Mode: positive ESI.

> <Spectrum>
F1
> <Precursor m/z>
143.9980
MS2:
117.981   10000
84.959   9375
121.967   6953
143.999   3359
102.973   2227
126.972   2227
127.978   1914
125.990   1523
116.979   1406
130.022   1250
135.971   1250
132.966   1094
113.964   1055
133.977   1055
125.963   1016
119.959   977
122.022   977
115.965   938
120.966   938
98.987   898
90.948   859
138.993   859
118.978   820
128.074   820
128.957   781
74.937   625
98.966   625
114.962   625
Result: Likely inorganic or metal-containing ion. This scan alone may not settle the call. Estimated probability 0.78. Elutes at 14.7 min.

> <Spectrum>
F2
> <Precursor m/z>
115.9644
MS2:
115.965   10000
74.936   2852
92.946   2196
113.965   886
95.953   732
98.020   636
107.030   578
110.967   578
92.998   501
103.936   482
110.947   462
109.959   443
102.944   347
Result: Likely inorganic or metal-containing ion. This scan alone may not settle the call. Estimated probability 0.78. Elutes at 14.8 min.

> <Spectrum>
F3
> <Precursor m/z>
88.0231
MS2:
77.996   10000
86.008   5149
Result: Ion formula C3H6NS+; adduct and structure open. This scan alone may not settle the call. Elutes at 14.7 min.

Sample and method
Species: Mus musculus
Instrument: maXis
Preparation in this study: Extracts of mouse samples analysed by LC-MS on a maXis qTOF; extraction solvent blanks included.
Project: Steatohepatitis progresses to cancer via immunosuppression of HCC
Keywords: HCC, NAFLD, NASH
MassIVE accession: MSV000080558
